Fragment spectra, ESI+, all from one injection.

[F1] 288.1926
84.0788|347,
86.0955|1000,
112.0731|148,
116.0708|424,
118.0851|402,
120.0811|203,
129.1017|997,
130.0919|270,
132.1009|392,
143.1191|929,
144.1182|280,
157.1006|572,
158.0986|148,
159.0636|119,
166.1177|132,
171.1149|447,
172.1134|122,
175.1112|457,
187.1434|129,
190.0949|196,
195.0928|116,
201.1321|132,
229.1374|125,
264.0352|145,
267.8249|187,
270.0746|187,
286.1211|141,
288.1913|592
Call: Composition C13H26N3O4+; not identified further. A better scan would help confirm this. Elutes at 2.3 min.

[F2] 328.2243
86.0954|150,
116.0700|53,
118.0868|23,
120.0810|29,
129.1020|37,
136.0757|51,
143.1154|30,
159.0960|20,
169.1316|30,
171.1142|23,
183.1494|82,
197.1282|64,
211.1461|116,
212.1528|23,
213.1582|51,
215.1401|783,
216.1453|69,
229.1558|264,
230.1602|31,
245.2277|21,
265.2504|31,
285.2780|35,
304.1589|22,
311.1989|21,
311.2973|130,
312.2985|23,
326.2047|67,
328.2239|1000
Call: Composition C16H30N3O4+; not identified further. A better scan would help confirm this. Elutes at 2.3 min.

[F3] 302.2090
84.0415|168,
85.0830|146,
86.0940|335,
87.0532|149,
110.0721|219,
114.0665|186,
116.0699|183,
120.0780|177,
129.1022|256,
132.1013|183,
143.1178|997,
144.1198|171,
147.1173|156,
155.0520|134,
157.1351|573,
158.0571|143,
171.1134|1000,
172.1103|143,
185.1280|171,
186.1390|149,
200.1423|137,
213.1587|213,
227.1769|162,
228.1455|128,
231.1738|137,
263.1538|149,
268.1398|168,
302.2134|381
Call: Ion C14H28N3O4+, likely [M+H]+ of C14H27N3O4; structure open. A better scan would help confirm this. (p = 0.85). Elutes at 2.3 min.
Peak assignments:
110.0721 C5H8N3+
114.0665 C4H8N3O+
116.0699 C5H10NO2+
129.1022 C6H13N2O+
132.1013 C6H14NO2+
143.1178 C7H15N2O+
147.1173 C11H15+
171.1134 C8H15N2O2+
185.1280 C9H17N2O2+
213.1587 C11H21N2O2+ (loss of C3H7NO2)
231.1738 C14H21N3+•
Ranked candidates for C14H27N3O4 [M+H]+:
Ala-Leu-Val, CC(C)CC(NC(=O)C(C)N)C(=O)NC(C(=O)O)C(C)C, p=15%
Ala-Ile-Val, CCC(C)C(NC(=O)C(C)N)C(=O)NC(C(=O)O)C(C)C, p=8%
Ala-Val-Leu, CC(C)CC(NC(=O)C(NC(=O)C(C)N)C(C)C)C(=O)O, p=3%
something else, p=74%

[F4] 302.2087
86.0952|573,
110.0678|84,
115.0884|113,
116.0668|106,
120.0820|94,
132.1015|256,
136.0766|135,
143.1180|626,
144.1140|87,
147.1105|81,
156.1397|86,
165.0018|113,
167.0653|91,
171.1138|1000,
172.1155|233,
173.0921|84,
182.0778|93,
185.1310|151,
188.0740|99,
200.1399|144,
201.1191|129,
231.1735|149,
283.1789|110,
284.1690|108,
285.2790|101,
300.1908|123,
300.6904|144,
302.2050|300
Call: Composition C14H28N3O4+; not identified further. A better scan would help confirm this. Elutes at 2.3 min.

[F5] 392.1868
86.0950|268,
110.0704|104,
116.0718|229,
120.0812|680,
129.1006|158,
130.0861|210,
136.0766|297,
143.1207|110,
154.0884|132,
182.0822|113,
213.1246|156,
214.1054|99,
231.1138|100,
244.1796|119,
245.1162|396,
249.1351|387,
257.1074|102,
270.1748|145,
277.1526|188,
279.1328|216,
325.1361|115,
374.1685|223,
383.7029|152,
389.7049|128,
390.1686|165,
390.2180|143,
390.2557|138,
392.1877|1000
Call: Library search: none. No formula scored well. By mass alone: 130.0861 C6H12NO2+, 120.0812 C8H10N+, 110.0704 C5H8N3+. Possible markers: 120.0812 (phenylalanine immonium), 110.0704 (histidine immonium). Elutes at 2.4 min.

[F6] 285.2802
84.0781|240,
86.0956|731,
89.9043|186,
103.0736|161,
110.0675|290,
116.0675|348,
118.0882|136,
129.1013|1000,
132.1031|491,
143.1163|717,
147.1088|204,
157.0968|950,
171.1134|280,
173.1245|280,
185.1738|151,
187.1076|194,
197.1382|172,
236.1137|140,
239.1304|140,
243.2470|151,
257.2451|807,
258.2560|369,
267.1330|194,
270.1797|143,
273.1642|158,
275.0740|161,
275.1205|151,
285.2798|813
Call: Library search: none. No formula scored well. Elutes at 2.3 min.

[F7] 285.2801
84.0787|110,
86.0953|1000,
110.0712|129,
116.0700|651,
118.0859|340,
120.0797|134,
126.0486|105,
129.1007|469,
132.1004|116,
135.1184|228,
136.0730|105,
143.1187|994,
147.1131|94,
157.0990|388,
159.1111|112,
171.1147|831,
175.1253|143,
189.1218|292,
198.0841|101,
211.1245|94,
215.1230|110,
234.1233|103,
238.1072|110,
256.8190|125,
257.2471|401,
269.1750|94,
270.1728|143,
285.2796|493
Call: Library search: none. No formula scored well. Losses from the precursor: C2H4 to 257.2471. Elutes at 2.3 min.

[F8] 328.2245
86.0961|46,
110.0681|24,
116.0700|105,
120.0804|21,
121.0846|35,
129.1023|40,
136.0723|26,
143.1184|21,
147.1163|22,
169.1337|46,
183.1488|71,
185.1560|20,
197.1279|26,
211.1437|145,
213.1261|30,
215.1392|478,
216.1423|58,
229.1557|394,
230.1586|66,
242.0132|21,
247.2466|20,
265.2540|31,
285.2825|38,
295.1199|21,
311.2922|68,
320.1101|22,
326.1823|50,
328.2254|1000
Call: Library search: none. Ranked ion formulas (unconfirmed): C16H30N3O4+, score 0.19. By mass alone: 169.1337 C9H17N2O+, 129.1023 C6H13N2O+, 116.0700 C5H10NO2+, 86.0961 C5H12N+. Elutes at 2.3 min.

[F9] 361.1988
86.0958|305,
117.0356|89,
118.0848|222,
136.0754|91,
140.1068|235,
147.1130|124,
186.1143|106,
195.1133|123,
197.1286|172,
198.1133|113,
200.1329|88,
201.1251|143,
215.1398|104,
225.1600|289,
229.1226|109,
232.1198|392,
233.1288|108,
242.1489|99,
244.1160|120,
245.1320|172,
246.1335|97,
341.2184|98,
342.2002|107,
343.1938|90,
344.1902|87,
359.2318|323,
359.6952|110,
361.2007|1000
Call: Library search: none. No formula scored well. Losses from the precursor: C6H10O4 to 215.1398. By mass alone: 147.1130 C6H15N2O2+, 140.1068 C8H14NO+, 86.0958 C5H12N+. Possible markers: 86.0958 (leucine or isoleucine immonium). Elutes at 2.3 min.

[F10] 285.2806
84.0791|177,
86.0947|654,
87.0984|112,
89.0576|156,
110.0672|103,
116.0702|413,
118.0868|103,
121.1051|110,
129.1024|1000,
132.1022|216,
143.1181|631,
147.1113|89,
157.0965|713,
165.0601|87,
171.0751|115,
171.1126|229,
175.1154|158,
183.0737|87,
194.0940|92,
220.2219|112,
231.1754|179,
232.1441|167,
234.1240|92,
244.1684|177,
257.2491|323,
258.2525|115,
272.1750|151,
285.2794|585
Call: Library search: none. No formula scored well. Losses from the precursor: C2H4 to 257.2491. Elutes at 2.3 min.

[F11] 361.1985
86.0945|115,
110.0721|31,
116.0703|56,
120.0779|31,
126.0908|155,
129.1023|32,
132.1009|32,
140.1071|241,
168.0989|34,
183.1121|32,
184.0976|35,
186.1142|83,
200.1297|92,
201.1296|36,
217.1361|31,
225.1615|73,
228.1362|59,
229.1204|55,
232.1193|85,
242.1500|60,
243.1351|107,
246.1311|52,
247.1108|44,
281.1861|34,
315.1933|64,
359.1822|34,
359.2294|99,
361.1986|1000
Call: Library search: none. No formula scored well. By mass alone: 140.1071 C8H14NO+, 129.1023 C6H13N2O+, 116.0703 C5H10NO2+. Elutes at 2.4 min.

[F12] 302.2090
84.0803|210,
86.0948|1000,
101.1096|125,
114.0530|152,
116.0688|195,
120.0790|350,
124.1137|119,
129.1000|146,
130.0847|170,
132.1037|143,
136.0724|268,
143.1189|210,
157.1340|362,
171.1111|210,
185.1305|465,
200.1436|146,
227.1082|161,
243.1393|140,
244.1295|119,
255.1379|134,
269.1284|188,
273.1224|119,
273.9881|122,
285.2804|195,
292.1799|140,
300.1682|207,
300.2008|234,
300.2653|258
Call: Composition C14H28N3O4+; not identified further. A better scan would help confirm this. Some main peaks are unassigned, so the spectrum may be mixed. Elutes at 2.3 min.

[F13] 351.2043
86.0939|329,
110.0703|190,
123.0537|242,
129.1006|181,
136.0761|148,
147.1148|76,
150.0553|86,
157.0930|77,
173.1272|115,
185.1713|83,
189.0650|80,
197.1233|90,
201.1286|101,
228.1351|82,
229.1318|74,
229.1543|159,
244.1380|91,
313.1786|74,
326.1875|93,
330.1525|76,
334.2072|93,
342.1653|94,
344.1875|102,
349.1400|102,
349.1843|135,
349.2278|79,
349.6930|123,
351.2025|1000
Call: Composition C17H27N4O4+; not identified further. A better scan would help confirm this. Elutes at 2.3 min.

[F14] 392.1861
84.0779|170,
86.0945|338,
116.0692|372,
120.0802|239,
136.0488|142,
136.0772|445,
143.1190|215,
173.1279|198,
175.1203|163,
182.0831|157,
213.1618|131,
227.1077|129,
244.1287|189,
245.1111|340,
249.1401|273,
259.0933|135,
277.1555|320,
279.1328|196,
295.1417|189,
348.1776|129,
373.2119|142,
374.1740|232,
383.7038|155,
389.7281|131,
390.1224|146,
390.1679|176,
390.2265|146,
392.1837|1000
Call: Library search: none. No formula scored well. Losses from the precursor: H2O to 374.1740. By mass alone: 120.0802 C8H10N+. Possible markers: 120.0802 (phenylalanine immonium). Elutes at 2.4 min.

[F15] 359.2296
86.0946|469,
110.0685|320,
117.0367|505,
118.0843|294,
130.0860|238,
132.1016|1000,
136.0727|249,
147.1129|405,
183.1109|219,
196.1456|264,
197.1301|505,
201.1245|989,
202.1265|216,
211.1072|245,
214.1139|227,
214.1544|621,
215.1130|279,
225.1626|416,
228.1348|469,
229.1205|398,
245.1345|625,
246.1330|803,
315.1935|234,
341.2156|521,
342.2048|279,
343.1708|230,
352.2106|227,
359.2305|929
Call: Tentative composition C16H31N4O5+. Elutes at 2.3 min.

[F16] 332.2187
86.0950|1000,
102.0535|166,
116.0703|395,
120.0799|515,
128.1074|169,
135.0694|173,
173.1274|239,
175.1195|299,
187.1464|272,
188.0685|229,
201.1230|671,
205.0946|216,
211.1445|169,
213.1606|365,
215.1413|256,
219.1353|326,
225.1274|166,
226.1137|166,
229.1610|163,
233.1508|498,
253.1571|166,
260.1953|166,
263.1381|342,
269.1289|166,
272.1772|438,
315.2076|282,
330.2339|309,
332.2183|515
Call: Composition C15H30N3O5+; not identified further. A better scan would help confirm this. Elutes at 2.4 min.

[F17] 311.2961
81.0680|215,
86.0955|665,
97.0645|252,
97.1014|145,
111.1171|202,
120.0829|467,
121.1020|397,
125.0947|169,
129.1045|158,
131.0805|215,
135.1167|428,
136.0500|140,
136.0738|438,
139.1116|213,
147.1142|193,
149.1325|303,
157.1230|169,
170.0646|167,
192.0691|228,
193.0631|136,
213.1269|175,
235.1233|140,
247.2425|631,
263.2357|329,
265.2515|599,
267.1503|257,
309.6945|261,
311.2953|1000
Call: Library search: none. No formula scored well. By mass alone: 157.1230 C9H17O2+, 139.1116 C9H15O+, 111.1171 C8H15+, 97.1014 C7H13+. Elutes at 2.3 min.

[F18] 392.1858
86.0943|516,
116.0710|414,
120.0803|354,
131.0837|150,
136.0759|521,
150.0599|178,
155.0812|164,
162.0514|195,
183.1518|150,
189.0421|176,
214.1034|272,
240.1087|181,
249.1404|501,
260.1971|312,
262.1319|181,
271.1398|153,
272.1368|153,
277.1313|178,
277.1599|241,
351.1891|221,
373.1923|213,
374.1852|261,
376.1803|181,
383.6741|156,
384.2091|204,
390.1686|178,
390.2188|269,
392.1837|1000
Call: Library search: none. No formula scored well. By mass alone: 136.0759 C8H10NO+, 120.0803 C8H10N+, 116.0710 C5H10NO2+. Possible markers: 136.0759 (tyrosine immonium), 120.0803 (phenylalanine immonium). Elutes at 2.3 min.

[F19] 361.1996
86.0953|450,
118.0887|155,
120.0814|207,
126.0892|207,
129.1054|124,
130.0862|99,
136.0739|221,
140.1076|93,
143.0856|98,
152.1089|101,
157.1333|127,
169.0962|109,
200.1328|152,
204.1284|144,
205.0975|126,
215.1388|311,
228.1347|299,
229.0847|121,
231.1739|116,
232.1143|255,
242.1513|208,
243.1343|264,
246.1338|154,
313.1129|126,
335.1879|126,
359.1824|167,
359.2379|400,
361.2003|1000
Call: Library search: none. No formula scored well. By mass alone: 157.1333 C8H17N2O+, 143.0856 C11H11+, 140.1076 C8H14NO+, 130.0862 C6H12NO2+, 120.0814 C8H10N+. Possible markers: 120.0814 (phenylalanine immonium). Elutes at 2.3 min.

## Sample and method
Organism: Mus musculus
Instrument: maXis
Run details: antibiotics: none; material: feces; health: obese no IgA; time: 6 months; method: reverse phase C18, ESI positive, maXis Impact HD; strain: C57Bl/6; genotype: Iga knockout; treatment: high-fat diet; extract: ethanol-water (9:1)
Data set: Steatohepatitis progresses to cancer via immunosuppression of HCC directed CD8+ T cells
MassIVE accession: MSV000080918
